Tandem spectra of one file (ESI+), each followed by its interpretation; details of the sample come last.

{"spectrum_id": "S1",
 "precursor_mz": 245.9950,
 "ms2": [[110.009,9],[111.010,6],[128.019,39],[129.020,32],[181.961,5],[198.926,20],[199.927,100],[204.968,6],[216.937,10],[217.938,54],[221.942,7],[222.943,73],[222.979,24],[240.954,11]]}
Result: Reads as inorganic or metal-containing ion. RT 0.6 min.

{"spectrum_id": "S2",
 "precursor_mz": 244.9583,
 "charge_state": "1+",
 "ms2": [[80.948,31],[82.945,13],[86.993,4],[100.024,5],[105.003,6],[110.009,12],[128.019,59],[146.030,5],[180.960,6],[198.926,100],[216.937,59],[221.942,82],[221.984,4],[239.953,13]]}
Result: Reads as inorganic or metal-containing ion. RT 0.7 min.

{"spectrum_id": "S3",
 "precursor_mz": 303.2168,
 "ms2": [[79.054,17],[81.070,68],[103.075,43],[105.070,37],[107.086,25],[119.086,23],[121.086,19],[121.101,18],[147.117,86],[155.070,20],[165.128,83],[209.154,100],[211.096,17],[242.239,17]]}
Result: C16H31O5+; most likely C16H30O5 as [M+H]+. No structure assigned. RT 8.6 min.
Peak formulas, by exact mass: 79.054 C6H7+ | 81.070 C6H9+ | 103.075 C5H11O2+ | 105.070 C8H9+ (C8H22O5 lost) | 107.086 C8H11+ (C8H20O5 lost) | 119.086 C9H11+ (C7H20O5 lost) | 121.086 C5H13O3+ (C11H18O2 lost) | 121.101 C9H13+ (C7H18O5 lost) | 147.117 C11H15+ (C5H16O5 lost) | 155.070 C8H11O3+ (C8H20O2 lost) | 165.128 C11H17O+ (C5H14O4 lost) | 209.154 C13H21O2+ (C3H10O3 lost)

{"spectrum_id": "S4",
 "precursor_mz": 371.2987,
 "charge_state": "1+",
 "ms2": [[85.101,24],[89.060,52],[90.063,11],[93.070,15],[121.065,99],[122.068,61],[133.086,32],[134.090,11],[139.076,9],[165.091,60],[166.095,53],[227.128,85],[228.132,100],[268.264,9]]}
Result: C21H40NO4+; most likely C21H36O4 as [M+NH4]+. No structure assigned. The selected precursor is its M+1 isotope peak. RT 10.8 min.

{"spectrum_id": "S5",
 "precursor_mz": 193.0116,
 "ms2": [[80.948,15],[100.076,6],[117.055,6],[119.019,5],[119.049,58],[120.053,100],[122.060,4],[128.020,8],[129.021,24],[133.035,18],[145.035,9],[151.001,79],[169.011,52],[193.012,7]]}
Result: Losses from the precursor: C2H2O to 151.001. Formula: undetermined. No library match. RT 1.0 min.

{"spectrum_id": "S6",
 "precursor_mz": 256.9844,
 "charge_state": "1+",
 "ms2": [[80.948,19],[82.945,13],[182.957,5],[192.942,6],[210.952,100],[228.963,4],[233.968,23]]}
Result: Reads as inorganic or metal-containing ion. RT 0.9 min.

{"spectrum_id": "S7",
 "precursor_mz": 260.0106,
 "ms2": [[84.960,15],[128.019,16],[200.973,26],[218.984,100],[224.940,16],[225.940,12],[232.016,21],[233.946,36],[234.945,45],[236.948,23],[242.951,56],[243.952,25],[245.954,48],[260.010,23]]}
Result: Reads as inorganic or metal-containing ion. RT 0.6 min.

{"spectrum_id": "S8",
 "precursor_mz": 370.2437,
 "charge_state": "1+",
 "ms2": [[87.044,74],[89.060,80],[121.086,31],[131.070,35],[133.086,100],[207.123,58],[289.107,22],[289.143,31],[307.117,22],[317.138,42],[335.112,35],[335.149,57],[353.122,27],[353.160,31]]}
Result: C16H36NO8+; most likely C16H32O8 as [M+NH4]+. No structure assigned. A better scan would help confirm this. RT 4.9 min.
Peak formulas, by exact mass: 87.044 C4H7O2+ | 89.060 C4H9O2+ | 121.086 C5H13O3+ | 131.070 C6H11O3+ | 133.086 C6H13O3+ | 207.123 C9H19O5+ (C7H17NO3 lost)

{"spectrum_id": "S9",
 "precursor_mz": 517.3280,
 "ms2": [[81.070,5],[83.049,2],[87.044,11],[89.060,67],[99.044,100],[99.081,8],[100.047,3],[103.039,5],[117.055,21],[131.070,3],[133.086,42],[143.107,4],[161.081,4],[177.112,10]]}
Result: Fragments with one fitting formula: 133.086 C6H13O3+, 117.055 C5H9O3+, 103.039 C4H7O3+, 99.081 C6H11O+, 99.044 C5H7O2+, 89.060 C4H9O2+, 87.044 C4H7O2+, 81.070 C6H9+. Ranked ion formulas (unconfirmed): C27H50O7P+, score 0.12. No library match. RT 6.5 min.

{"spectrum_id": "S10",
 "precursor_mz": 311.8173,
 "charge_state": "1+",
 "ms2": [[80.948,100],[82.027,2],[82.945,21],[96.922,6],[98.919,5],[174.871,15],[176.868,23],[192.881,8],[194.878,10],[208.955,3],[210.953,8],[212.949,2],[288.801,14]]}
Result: Reads as inorganic or metal-containing ion. RT 0.7 min.

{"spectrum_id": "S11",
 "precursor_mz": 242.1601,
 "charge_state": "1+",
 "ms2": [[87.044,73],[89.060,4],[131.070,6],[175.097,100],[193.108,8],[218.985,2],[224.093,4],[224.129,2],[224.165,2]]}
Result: C9H24NO6+; most likely C9H20O6 as [M+NH4]+. No structure assigned. RT 2.2 min.
Peak formulas, by exact mass: 87.044 C4H7O2+ (C5H17NO4 lost) | 131.070 C6H11O3+ (C3H13NO3 lost) | 175.097 C8H15O4+ (CH9NO2 lost) | 193.108 C8H17O5+ (CH7NO lost)

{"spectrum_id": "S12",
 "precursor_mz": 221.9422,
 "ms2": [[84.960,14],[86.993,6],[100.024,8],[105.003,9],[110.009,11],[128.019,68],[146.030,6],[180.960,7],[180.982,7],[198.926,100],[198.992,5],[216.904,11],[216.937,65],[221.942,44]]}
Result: Reads as metal adduct ion. RT 0.7 min.

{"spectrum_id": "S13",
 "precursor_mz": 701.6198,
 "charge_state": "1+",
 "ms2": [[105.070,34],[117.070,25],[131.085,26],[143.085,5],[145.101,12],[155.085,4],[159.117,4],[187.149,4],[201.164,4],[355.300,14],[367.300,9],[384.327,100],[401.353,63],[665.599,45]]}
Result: [M+H]+ of C44H80N2O4; a weak lead is CCCCCCC(O)CCCCCCCCCCC(=O)NCc1cccc(CNC(=O)CCCCCCCCCCC(O)CCCCCC)c1 or something close to it. RT 12.3 min.
Peak formulas, by exact mass: 105.070 C8H9+ | 117.070 C9H9+ | 131.085 C10H11+ | 143.085 C11H11+ | 145.101 C11H13+ | 155.085 C12H11+ | 159.117 C12H15+ | 187.149 C14H19+ | 201.164 C15H21+ | 355.300 C25H39O+ | 367.300 C26H39O+ | 384.327 C26H42NO+ | 401.353 C26H45N2O+ | 665.599 C44H77N2O2+ (2 H2O lost)
Chance of each structure for C44H80N2O4 [M+H]+: CCCCCCC(O)CCCCCCCCCCC(=O)NCc1cccc(CNC(=O)CCCCCCCCCCC(O)CCCCCC)c1 53% | not listed 47%

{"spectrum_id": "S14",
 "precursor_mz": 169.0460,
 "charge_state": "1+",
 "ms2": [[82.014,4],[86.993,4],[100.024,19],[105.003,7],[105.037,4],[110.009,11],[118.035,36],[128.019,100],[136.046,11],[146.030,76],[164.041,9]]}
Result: Reads as magnesium adduct ion (MgC5H9N2O3+). RT 0.8 min.

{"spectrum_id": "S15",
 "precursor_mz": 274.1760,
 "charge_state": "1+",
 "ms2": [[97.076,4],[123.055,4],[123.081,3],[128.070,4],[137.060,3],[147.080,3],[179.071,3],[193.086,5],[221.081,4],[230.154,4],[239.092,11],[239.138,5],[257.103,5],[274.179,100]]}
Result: Losses from the precursor: H2O + NH3 to 239.138. Fragments with one fitting formula: 128.070 C6H10NO2+, 123.081 C8H11O+, 97.076 C5H9N2+. Formula: undetermined. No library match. RT 2.9 min.

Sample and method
Source given for the study: environmental samples
Instrument: Q Exactive
Study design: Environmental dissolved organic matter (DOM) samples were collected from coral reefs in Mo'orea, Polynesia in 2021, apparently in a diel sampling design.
Material: reef water dissolved organic matter
Setting: coral reef
Data set: Moorea2021 Diel PearlJam Recharge
Accession: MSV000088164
